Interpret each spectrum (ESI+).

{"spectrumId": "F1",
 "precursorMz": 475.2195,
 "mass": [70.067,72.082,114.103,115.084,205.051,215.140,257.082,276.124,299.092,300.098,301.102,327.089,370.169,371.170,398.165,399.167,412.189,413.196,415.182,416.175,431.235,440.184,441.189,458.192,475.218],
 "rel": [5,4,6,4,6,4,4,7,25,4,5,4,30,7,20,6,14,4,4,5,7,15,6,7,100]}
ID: Losses from the precursor: NH3 to 458.192, H2O + NH3 to 440.184. Low-mass fragments fit 114.103 C5H12N3+. Observed at 158 s.

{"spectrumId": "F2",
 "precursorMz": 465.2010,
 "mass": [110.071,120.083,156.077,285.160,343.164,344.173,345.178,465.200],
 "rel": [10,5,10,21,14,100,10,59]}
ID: Ion C24H30N2NaO6+, likely [M+Na]+ of C24H30N2O6; structure open. Class: Cinnamic acids and derivatives. This ion alone may not settle the call. Confidence 0.86. Observed at 232 s.

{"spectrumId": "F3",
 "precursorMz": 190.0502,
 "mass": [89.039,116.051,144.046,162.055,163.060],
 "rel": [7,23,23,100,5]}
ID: Losses from the precursor: CO to 162.055. Peaks explained: 162.055 C9H8NO2+, 144.046 C9H6NO+, 89.039 C7H5+. [M+H]+ of C10H7NO3, probably Kynurenic acid, O=C(O)c1cc(=O)c2ccccc2[nH]1. Confidence 0.80. Observed at 77 s.
Chance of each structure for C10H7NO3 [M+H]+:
  0.80 Kynurenic acid, O=C(O)c1cc(=O)c2ccccc2[nH]1
  0.05 8-hydroxy-2-quinolinecarboxylic acid, O=C(O)c1ccc2cccc(O)c2n1
  0.15 other

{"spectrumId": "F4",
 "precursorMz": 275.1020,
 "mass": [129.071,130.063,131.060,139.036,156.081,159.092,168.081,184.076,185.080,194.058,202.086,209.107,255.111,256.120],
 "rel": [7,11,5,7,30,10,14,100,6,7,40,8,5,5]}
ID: Low-mass fragments fit 159.092 C10H11N2+, 156.081 C11H10N+, 131.060 C8H7N2+, 129.071 C10H9+. Tentative formulas, best first: C14H15N2O4+ (score 0.27, explains 81%). Observed at 159 s.

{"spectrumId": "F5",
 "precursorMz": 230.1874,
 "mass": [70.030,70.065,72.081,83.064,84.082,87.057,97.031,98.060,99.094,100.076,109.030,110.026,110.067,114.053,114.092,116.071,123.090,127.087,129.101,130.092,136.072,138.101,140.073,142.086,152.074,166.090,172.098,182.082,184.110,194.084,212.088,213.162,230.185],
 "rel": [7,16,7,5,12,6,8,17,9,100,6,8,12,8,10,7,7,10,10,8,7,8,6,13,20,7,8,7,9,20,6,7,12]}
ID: Assigned ions: 100.076 C5H10NO+, 98.060 C5H8NO+. Best ion formula, uncertain: C11H24N3O2+. Confidence 0.56. Observed at 20 s.

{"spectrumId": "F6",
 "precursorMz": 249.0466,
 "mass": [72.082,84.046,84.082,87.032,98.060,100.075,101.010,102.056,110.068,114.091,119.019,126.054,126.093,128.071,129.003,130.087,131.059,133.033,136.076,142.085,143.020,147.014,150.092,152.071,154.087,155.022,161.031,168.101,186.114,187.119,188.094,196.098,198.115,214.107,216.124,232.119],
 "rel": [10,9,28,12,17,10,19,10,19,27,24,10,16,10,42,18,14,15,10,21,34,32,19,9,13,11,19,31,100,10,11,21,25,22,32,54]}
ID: Unassigned. Observed at 15 s.

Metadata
Species: Homo sapiens
Instrument: impact
Clinical group: Crohn's disease
Material: feces
Treatment: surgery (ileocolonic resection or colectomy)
Data set: SEED Grants - IBD Fecal
Tags: GNPS, IBD, Fecal, Metabolomics
